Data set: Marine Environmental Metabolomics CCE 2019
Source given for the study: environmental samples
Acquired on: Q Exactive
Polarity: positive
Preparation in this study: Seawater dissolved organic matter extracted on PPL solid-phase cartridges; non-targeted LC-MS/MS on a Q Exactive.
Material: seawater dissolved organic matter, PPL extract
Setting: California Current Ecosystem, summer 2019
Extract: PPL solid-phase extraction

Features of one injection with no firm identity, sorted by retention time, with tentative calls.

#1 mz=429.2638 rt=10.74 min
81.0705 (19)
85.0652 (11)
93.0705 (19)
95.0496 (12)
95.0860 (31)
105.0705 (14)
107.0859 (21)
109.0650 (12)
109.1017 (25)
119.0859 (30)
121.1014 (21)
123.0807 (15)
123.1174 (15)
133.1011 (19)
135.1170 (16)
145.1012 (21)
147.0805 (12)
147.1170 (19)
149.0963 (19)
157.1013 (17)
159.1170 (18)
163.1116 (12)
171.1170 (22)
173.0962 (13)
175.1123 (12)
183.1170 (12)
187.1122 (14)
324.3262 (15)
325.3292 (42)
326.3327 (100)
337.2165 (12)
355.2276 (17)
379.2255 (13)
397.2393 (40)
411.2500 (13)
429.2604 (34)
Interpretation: Ion formula probably C26H37O5+.
Fragment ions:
- 81.0705 = C6H9+
- 85.0652 = C5H9O+
- 93.0705 = C7H9+
- 95.0496 = C6H7O+
- 95.0860 = C7H11+
- 105.0705 = C8H9+
- 107.0859 = C8H11+
- 109.0650 = C7H9O+
- 109.1017 = C8H13+
- 119.0859 = C9H11+
- 121.1014 = C9H13+
- 123.0807 = C8H11O+
- 123.1174 = C9H15+
- 133.1011 = C10H13+
- 135.1170 = C10H15+
- 145.1012 = C11H13+
- 147.0805 = C10H11O+
- 147.1170 = C11H15+
- 149.0963 = C10H13O+
- 157.1013 = C12H13+
- 159.1170 = C12H15+
- 163.1116 = C11H15O+
- 171.1170 = C13H15+
- 173.0962 = C12H13O+
- 175.1123 = C12H15O+
- 183.1170 = C14H15+
- 187.1122 = C13H15O+
- 337.2165 = C23H29O2+ (C3H8O3 lost)
- 355.2276 = C23H31O3+ (C3H6O2 lost)
- 397.2393 = C25H33O4+ (CH4O lost)
- 429.2604 = precursor

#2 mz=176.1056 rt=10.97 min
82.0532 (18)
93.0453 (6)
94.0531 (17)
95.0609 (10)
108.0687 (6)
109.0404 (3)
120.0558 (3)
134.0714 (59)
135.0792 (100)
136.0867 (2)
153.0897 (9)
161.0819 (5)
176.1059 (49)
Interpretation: Fragments with one fitting formula: 134.0714 C7H8N3+.

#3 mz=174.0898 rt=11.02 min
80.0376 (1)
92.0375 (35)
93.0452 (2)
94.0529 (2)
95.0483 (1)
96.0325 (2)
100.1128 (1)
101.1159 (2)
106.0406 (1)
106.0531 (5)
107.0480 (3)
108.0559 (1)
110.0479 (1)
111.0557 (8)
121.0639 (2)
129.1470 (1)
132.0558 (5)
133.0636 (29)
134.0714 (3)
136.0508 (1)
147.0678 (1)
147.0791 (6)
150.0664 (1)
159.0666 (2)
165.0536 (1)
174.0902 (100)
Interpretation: Mass differences fit HCN to 147.0791. Fragments with one fitting formula: 134.0714 C7H8N3+, 132.0558 C7H6N3+.

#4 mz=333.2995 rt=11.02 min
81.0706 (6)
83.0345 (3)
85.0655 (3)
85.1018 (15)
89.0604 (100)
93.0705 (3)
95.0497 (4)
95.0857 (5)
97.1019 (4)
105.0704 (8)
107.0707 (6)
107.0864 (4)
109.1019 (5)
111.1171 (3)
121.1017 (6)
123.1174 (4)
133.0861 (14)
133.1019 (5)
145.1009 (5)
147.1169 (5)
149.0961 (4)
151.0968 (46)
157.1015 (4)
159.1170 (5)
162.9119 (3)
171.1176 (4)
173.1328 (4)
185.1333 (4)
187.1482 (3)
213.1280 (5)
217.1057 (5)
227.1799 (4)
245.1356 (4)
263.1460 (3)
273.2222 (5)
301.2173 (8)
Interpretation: Tentatively 2-[2-(2-tridecoxyethoxy)ethoxy]ethanol, CCCCCCCCCCCCCOCCOCCOCCO or a related isomer (C19H40O4, [M+H]+).
Fragment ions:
- 81.0706 = C6H9+
- 85.1018 = C6H13+
- 95.0497 = C6H7O+
- 95.0857 = C7H11+
- 97.1019 = C7H13+
- 105.0704 = C8H9+
- 107.0707 = C4H11O3+
- 107.0864 = C8H11+
- 109.1019 = C8H13+
- 121.1017 = C9H13+
- 123.1174 = C9H15+
- 133.1019 = C10H13+
- 147.1169 = C11H15+ (C8H26O4 lost)
- 151.0968 = C6H15O4+ (C13H26 lost)
Candidates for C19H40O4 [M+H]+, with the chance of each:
- 2-[2-(2-tridecoxyethoxy)ethoxy]ethanol, CCCCCCCCCCCCCOCCOCCOCCO: 18%
- other: 82%

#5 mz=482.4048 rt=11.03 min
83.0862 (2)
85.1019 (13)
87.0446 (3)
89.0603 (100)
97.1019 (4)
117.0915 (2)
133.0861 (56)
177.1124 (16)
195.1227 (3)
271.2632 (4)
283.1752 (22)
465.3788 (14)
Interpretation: Likely formula C25H52O7 ([M+NH4]+, ion C25H56NO7+).
Fragment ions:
- 85.1019 = C6H13+
- 283.1752 = C12H27O7+ (C13H29N lost)
- 465.3788 = C25H53O7+ (NH3 lost)
Candidates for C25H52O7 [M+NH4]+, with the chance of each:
- CCCCCCCCCCCCCOCCOCCOCCOCCOCCOCCO: 27%
- CCCCCCCCCCCC(C)OCCOCCOCCOCCOCCOCCO (in silico): 8%
- other: 65%

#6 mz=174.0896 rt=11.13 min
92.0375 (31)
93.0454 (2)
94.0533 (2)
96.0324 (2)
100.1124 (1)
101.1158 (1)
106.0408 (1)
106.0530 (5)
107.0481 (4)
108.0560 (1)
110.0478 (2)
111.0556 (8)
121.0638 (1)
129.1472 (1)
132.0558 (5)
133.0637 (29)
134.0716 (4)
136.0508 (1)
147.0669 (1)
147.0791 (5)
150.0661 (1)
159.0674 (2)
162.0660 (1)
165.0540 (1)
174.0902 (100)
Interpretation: Mass differences fit HCN to 147.0791. Fragments with one fitting formula: 159.0674 C8H7N4+, 134.0716 C7H8N3+, 132.0558 C7H6N3+, 111.0556 C5H7N2O+.

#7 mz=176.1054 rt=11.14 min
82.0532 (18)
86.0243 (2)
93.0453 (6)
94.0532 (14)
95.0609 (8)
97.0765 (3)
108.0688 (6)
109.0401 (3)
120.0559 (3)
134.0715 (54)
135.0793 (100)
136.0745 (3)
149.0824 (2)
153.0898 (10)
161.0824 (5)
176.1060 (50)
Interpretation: Fragments with one fitting formula: 134.0715 C7H8N3+.

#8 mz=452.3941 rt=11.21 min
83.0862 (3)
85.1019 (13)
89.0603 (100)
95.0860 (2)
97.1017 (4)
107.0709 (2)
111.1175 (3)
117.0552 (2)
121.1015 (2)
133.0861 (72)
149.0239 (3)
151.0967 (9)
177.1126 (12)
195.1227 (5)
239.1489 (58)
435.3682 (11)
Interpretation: [M+NH4]+ of C24H50O6; probably CCCCCCCCCCCCCCOCCOCCOCCOCCOCCO or a near isomer.
Fragment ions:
- 85.1019 = C6H13+
- 151.0967 = C6H15O4+
- 195.1227 = C8H19O5+
- 239.1489 = C10H23O6+
- 435.3682 = C24H51O6+ (NH3 lost)
Candidates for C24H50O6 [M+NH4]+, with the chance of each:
- CCCCCCCCCCCCCCOCCOCCOCCOCCOCCO: 74%
- other: 26%

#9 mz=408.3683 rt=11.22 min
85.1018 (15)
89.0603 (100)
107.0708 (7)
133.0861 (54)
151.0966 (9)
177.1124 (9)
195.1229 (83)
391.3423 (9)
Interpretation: Tentatively 2-[2-[2-(2-tetradecoxyethoxy)ethoxy]ethoxy]ethanol, CCCCCCCCCCCCCCOCCOCCOCCOCCO or a related isomer (C22H46O5, [M+NH4]+). Class: Organooxygen compounds.
Fragment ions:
- 85.1018 = C6H13+
- 107.0708 = C4H11O3+
- 151.0966 = C6H15O4+
- 195.1229 = C8H19O5+
- 391.3423 = C22H47O5+ (NH3 lost)
Candidates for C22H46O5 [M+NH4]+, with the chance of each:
- 2-[2-[2-(2-tetradecoxyethoxy)ethoxy]ethoxy]ethanol, CCCCCCCCCCCCCCOCCOCCOCCOCCO: 64%
- other: 36%

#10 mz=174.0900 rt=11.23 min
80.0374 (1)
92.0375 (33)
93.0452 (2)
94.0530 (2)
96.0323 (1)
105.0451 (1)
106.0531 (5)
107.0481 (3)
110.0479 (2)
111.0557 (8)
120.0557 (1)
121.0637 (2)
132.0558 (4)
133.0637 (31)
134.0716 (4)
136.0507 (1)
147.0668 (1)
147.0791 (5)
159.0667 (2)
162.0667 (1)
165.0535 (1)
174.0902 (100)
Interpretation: Mass differences fit HCN to 147.0791. Fragments with one fitting formula: 134.0716 C7H8N3+, 132.0558 C7H6N3+.

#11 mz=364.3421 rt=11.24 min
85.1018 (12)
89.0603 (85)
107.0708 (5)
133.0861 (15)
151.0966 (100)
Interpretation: Tentatively 2-[2-(2-tetradecoxyethoxy)ethoxy]ethanol, CCCCCCCCCCCCCCOCCOCCOCCO or a related isomer (C20H42O4, [M+NH4]+).
Fragment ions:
- 85.1018 = C6H13+
- 107.0708 = C4H11O3+
- 151.0966 = C6H15O4+
Candidates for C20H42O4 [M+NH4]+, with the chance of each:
- 2-[2-(2-tetradecoxyethoxy)ethoxy]ethanol, CCCCCCCCCCCCCCOCCOCCOCCO: 61%
- other: 39%

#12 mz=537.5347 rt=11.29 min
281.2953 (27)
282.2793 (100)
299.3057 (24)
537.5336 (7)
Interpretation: [M+H]+ of C34H68N2O2; probably N-[2-(hexadecanoylamino)ethyl]hexadecanamide, CCCCCCCCCCCCCCCC(=O)NCCNC(=O)CCCCCCCCCCCCCCC or a near isomer.
Fragment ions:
- 281.2953 = C18H37N2+
- 282.2793 = C18H36NO+
- 299.3057 = C18H39N2O+
- 537.5336 = precursor
Candidates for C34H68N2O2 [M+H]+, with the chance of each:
- N-[2-(hexadecanoylamino)ethyl]hexadecanamide, CCCCCCCCCCCCCCCC(=O)NCCNC(=O)CCCCCCCCCCCCCCC: 73%
- 2-hexyl-N-[2-(2-hexyldecanoylamino)ethyl]decanamide, CCCCCCCCC(CCCCCC)C(=O)NCCNC(=O)C(CCCCCC)CCCCCCCC: 4%
- other: 23%

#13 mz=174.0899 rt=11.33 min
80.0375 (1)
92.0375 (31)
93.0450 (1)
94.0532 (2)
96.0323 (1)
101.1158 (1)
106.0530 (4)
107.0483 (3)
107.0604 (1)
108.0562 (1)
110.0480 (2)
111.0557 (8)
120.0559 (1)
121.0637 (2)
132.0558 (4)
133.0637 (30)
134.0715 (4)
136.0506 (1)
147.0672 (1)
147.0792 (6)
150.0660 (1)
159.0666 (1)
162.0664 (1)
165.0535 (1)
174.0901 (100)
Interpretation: Mass differences fit HCN to 147.0792. Fragments with one fitting formula: 134.0715 C7H8N3+, 132.0558 C7H6N3+.

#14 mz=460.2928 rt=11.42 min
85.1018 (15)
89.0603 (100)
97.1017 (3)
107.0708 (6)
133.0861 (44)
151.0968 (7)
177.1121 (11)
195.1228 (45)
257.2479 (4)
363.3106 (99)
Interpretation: [M+NH4]+ of C20H42O8S; probably CCCCCCCCCCCCOCCOCCOCCOCCOS(=O)(=O)O or a near isomer. Class: Organic sulfuric acids and derivatives.
Fragment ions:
- 85.1018 = C6H13+
- 89.0603 = C4H9O2+
- 107.0708 = C4H11O3+
- 133.0861 = C6H13O3+
- 151.0968 = C6H15O4+
- 177.1121 = C8H17O4+
- 195.1228 = C8H19O5+
- 257.2479 = C16H33O2+
- 363.3106 = C20H43O5+ (H3NO3S lost)
Candidates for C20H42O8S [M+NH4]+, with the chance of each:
- CCCCCCCCCCCCOCCOCCOCCOCCOS(=O)(=O)O: 75%
- other: 25%

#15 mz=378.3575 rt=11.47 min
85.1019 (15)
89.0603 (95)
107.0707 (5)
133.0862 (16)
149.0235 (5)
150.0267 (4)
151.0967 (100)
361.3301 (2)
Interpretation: Tentatively 2-[2-(2-pentadecoxyethoxy)ethoxy]ethanol, CCCCCCCCCCCCCCCOCCOCCOCCO or a related isomer (C21H44O4, [M+NH4]+).
Fragment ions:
- 85.1019 = C6H13+
- 107.0707 = C4H11O3+
- 151.0967 = C6H15O4+
Candidates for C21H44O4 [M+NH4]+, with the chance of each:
- 2-[2-(2-pentadecoxyethoxy)ethoxy]ethanol, CCCCCCCCCCCCCCCOCCOCCOCCO: 66%
- other: 34%

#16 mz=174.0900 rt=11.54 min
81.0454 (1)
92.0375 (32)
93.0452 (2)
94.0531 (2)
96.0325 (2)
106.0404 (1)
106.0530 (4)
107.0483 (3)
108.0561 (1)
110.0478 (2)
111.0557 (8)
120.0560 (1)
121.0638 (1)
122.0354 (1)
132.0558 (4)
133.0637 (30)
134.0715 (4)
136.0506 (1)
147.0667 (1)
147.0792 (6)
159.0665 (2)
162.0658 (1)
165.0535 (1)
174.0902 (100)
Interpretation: Mass differences fit HCN to 147.0792. Fragments with one fitting formula: 134.0715 C7H8N3+, 132.0558 C7H6N3+.
